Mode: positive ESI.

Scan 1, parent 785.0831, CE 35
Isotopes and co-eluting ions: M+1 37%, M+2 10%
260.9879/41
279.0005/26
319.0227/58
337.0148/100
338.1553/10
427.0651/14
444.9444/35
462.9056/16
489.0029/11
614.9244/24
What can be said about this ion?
Ion formula probably C34H25O22+. A better scan would help confirm this. Confidence 0.79. Retention time: 22.2 min.
Peaks:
- m/z 489.0029 C13H13O20+
- m/z 427.0651 C21H15O10+
- m/z 279.0005 C8H7O11+
- m/z 260.9879 C8H5O10+

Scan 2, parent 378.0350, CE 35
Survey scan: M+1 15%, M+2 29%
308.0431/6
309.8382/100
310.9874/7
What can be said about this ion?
Reads as inorganic or metal-containing ion. A better scan would help confirm this. Confidence 0.78. Retention time: 22.2 min.

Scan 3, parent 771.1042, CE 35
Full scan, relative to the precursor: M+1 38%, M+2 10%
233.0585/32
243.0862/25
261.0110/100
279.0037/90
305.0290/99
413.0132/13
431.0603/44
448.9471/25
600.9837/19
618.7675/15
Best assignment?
Ion formula probably C34H27O21+. Confidence 0.54. Retention time: 22.2 min.
Peaks:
- m/z 431.0603 C20H15O11+
- m/z 305.0290 C14H9O8+
- m/z 261.0110 C5H9O12+
- m/z 243.0862 C11H15O6+
- m/z 233.0585 C16H9O2+

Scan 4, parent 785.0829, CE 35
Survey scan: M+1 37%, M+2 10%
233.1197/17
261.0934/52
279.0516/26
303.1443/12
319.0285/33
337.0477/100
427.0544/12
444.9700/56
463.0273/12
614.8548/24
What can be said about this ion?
Ion formula probably C34H25O22+. A better scan would help confirm this. Confidence 0.79. Retention time: 22.2 min.
Peaks:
- m/z 319.0285 C11H11O11+
- m/z 279.0516 C13H11O7+
- m/z 261.0934 C18H13O2+

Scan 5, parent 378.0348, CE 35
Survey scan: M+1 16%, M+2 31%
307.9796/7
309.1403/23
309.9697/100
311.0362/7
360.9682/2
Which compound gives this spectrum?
Reads as inorganic or metal-containing ion. A better scan would help confirm this. Confidence 0.78. Retention time: 22.2 min.

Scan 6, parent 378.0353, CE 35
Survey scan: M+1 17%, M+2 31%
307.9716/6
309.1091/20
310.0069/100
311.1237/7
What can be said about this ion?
Reads as inorganic or metal-containing ion. A better scan would help confirm this. Confidence 0.78. Retention time: 22.3 min.

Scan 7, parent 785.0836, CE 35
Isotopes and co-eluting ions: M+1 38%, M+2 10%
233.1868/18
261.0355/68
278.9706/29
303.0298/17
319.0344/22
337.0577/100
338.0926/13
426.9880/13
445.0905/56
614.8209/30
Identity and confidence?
Ion formula probably C34H25O22+. A better scan would help confirm this. Confidence 0.79. Retention time: 22.3 min.
Peaks:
- m/z 445.0905 C25H17O8+
- m/z 426.9880 C8H11O20+
- m/z 337.0577 C15H13O9+

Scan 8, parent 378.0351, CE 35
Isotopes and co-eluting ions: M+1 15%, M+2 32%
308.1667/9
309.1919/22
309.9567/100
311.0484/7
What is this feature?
Reads as inorganic or metal-containing ion. A better scan would help confirm this. Confidence 0.78. Retention time: 22.3 min.

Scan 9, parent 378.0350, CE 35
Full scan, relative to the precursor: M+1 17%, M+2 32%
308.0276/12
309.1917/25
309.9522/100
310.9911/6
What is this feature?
Reads as inorganic or metal-containing ion. A better scan would help confirm this. Confidence 0.78. Retention time: 22.3 min.

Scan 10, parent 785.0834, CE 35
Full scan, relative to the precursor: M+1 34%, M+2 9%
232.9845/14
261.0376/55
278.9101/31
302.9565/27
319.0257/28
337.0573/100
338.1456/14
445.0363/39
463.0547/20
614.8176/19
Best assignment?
Ion formula probably C34H25O22+. A better scan would help confirm this. Confidence 0.79. Retention time: 22.3 min.
Peaks:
- m/z 337.0573 C15H13O9+
- m/z 261.0376 C13H9O6+

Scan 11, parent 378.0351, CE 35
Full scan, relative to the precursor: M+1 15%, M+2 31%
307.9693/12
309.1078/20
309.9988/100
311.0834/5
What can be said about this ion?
Reads as inorganic or metal-containing ion. A better scan would help confirm this. Confidence 0.78. Retention time: 22.3 min.

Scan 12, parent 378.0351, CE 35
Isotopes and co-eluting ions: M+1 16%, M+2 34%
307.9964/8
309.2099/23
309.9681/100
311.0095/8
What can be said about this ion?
Reads as inorganic or metal-containing ion. A better scan would help confirm this. Confidence 0.78. Retention time: 22.4 min.

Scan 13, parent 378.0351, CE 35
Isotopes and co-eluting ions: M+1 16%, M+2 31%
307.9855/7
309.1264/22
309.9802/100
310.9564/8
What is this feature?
Reads as inorganic or metal-containing ion. Confidence 0.65. Retention time: 22.4 min.

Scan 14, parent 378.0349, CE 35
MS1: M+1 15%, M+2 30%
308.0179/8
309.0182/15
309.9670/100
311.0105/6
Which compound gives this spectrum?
Reads as inorganic or metal-containing ion. A better scan would help confirm this. Confidence 0.78. Retention time: 22.4 min.

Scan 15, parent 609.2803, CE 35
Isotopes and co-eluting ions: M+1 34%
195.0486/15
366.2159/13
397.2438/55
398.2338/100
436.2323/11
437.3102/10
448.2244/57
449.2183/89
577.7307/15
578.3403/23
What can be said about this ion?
[M+H]+ of C33H40N2O9; best candidate, uncertain: Reserpine, COC(=O)C1C2CC3c4[nH]c5cc(OC)ccc5c4CCN3CC2CC(OC(=O)c2cc(OC)c(OC)c(OC)c2)C1OC. A better scan would help confirm this. Confidence 0.58. Retention time: 22.5 min.
Possible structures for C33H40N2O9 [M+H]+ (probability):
- Reserpine, COC(=O)C1C2CC3c4[nH]c5cc(OC)ccc5c4CCN3CC2CC(OC(=O)c2cc(OC)c(OC)c(OC)c2)C1OC, p=0.58
- Methoserpidine, COC(=O)C1C2CC3c4[nH]c5ccc(OC)cc5c4CCN3CC2CC(OC(=O)c2cc(OC)c(OC)c(OC)c2)C1OC, p=0.15
- not listed, p=0.27
Peaks:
- m/z 436.2323 C23H34NO7+
- m/z 398.2338 C24H32NO4+
- m/z 195.0486 C6H11O7+

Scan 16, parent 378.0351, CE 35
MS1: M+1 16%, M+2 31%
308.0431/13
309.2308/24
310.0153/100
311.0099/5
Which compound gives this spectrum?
Reads as inorganic or metal-containing ion. A better scan would help confirm this. Confidence 0.78. Retention time: 22.5 min.

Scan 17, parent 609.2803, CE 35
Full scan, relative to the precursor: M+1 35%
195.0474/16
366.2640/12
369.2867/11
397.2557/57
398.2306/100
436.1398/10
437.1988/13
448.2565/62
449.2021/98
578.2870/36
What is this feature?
[M+H]+ of C33H40N2O9; best candidate, uncertain: Reserpine, COC(=O)C1C2CC3c4[nH]c5cc(OC)ccc5c4CCN3CC2CC(OC(=O)c2cc(OC)c(OC)c(OC)c2)C1OC. A better scan would help confirm this. Confidence 0.58. Retention time: 22.5 min.
Possible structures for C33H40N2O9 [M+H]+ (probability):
- Reserpine, COC(=O)C1C2CC3c4[nH]c5cc(OC)ccc5c4CCN3CC2CC(OC(=O)c2cc(OC)c(OC)c(OC)c2)C1OC, p=0.58
- Methoserpidine, COC(=O)C1C2CC3c4[nH]c5ccc(OC)cc5c4CCN3CC2CC(OC(=O)c2cc(OC)c(OC)c(OC)c2)C1OC, p=0.15
- not listed, p=0.27
Peaks:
- m/z 437.1988 C26H29O6+
- m/z 436.1398 C24H22NO7+
- m/z 398.2306 C24H32NO4+

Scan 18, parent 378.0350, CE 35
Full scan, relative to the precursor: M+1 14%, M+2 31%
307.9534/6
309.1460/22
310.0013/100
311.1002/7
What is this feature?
Reads as inorganic or metal-containing ion. A better scan would help confirm this. Confidence 0.78. Retention time: 22.5 min.

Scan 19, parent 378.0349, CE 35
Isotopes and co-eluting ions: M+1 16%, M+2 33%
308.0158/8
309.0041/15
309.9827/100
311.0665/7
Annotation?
Reads as inorganic or metal-containing ion. A better scan would help confirm this. Confidence 0.78. Retention time: 22.5 min.

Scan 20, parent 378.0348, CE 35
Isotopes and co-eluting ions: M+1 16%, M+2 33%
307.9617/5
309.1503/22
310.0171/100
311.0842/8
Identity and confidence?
Reads as inorganic or metal-containing ion. A better scan would help confirm this. Confidence 0.78. Retention time: 22.6 min.

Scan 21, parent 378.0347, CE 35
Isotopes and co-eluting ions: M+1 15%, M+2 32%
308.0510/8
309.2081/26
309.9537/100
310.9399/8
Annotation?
Reads as inorganic or metal-containing ion. Confidence 0.80. Retention time: 22.6 min.

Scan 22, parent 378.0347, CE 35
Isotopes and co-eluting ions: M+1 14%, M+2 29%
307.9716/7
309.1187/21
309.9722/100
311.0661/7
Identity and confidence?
Reads as inorganic or metal-containing ion. A better scan would help confirm this. Confidence 0.78. Retention time: 22.6 min.

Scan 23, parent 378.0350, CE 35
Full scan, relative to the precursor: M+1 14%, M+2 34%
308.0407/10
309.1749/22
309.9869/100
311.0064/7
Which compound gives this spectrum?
Reads as inorganic or metal-containing ion. A better scan would help confirm this. Confidence 0.78. Retention time: 22.7 min.

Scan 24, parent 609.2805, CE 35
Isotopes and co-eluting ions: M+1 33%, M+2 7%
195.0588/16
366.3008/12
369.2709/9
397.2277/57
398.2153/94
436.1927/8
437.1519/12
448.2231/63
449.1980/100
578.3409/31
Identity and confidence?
[M+H]+ of C33H40N2O9; best candidate, uncertain: Reserpine, COC(=O)C1C2CC3c4[nH]c5cc(OC)ccc5c4CCN3CC2CC(OC(=O)c2cc(OC)c(OC)c(OC)c2)C1OC. A better scan would help confirm this. Confidence 0.52. Retention time: 22.7 min.
Possible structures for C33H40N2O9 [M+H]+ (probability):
- Reserpine, COC(=O)C1C2CC3c4[nH]c5cc(OC)ccc5c4CCN3CC2CC(OC(=O)c2cc(OC)c(OC)c(OC)c2)C1OC, p=0.52
- Methoserpidine, COC(=O)C1C2CC3c4[nH]c5ccc(OC)cc5c4CCN3CC2CC(OC(=O)c2cc(OC)c(OC)c(OC)c2)C1OC, p=0.12
- not listed, p=0.36
Peaks:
- m/z 449.1980 C27H29O6+
- m/z 437.1519 C20H25N2O9+
- m/z 436.1927 C22H30NO8+
- m/z 397.2277 C27H29N2O+

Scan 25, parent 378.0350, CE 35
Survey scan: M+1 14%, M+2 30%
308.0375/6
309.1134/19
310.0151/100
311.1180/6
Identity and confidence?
Reads as inorganic or metal-containing ion. A better scan would help confirm this. Confidence 0.78. Retention time: 22.7 min.

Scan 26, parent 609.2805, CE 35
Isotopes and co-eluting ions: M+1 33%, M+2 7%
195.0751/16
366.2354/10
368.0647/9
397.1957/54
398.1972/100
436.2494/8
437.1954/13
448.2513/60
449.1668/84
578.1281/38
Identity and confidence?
[M+H]+ of C33H40N2O9; a weak lead is Methoserpidine, COC(=O)C1C2CC3c4[nH]c5ccc(OC)cc5c4CCN3CC2CC(OC(=O)c2cc(OC)c(OC)c(OC)c2)C1OC or something close to it. A better scan would help confirm this. Confidence 0.51. Retention time: 22.7 min.
Possible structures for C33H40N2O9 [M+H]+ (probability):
- Reserpine, COC(=O)C1C2CC3c4[nH]c5cc(OC)ccc5c4CCN3CC2CC(OC(=O)c2cc(OC)c(OC)c(OC)c2)C1OC, p=0.23
- Methoserpidine, COC(=O)C1C2CC3c4[nH]c5ccc(OC)cc5c4CCN3CC2CC(OC(=O)c2cc(OC)c(OC)c(OC)c2)C1OC, p=0.22
- not listed, p=0.55
Peaks:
- m/z 436.2494 C27H34NO4+
- m/z 398.1972 C23H28NO5+
- m/z 195.0751 C9H11N2O3+

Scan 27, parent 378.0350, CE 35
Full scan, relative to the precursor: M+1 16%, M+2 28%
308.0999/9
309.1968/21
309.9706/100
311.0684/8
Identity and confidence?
Reads as inorganic or metal-containing ion. A better scan would help confirm this. Confidence 0.78. Retention time: 22.7 min.

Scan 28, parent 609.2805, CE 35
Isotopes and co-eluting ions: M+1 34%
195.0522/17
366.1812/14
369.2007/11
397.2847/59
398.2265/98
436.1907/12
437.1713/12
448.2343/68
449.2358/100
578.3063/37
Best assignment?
[M+H]+ of C33H40N2O9; best candidate, uncertain: Reserpine, COC(=O)C1C2CC3c4[nH]c5cc(OC)ccc5c4CCN3CC2CC(OC(=O)c2cc(OC)c(OC)c(OC)c2)C1OC. A better scan would help confirm this. Confidence 0.52. Retention time: 22.7 min.
Possible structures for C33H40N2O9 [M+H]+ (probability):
- Reserpine, COC(=O)C1C2CC3c4[nH]c5cc(OC)ccc5c4CCN3CC2CC(OC(=O)c2cc(OC)c(OC)c(OC)c2)C1OC, p=0.52
- Methoserpidine, COC(=O)C1C2CC3c4[nH]c5ccc(OC)cc5c4CCN3CC2CC(OC(=O)c2cc(OC)c(OC)c(OC)c2)C1OC, p=0.07
- not listed, p=0.41
Peaks:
- m/z 448.2343 C24H34NO7+
- m/z 437.1713 C24H25N2O6+
- m/z 397.2847 C25H37N2O2+
- m/z 369.2007 C18H29N2O6+

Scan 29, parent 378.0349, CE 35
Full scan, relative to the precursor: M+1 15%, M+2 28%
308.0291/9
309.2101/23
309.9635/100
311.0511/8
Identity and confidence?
Reads as inorganic or metal-containing ion. Confidence 0.80. Retention time: 22.8 min.

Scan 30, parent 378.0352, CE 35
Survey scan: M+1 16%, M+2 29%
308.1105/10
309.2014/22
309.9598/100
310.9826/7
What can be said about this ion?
Reads as inorganic or metal-containing ion. Confidence 0.65. Retention time: 22.8 min.

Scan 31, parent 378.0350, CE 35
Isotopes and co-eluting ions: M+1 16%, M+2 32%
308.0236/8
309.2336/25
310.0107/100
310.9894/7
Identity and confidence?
Reads as inorganic or metal-containing ion. A better scan would help confirm this. Confidence 0.78. Retention time: 22.8 min.

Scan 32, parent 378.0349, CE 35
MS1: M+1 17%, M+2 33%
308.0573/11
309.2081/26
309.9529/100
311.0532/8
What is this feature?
Reads as inorganic or metal-containing ion. A better scan would help confirm this. Confidence 0.78. Retention time: 22.9 min.

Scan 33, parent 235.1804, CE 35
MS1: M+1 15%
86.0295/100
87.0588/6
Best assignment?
Ion formula probably C14H23N2O+. Some main peaks are unassigned, so the spectrum may be mixed. Retention time: 22.9 min.

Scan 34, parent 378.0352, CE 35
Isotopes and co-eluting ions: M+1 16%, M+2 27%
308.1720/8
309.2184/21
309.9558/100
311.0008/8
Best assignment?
Reads as inorganic or metal-containing ion. Confidence 0.80. Retention time: 22.9 min.

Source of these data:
Listed for the study as a whole: Jatropha curcas, blank sample
Instrument: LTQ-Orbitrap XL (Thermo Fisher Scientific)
Sample metadata: isolate: KDRI2022_SE15_JC0004; dev stage: stage 4; organism: Jatropha curcas; tissue: fruit
Title: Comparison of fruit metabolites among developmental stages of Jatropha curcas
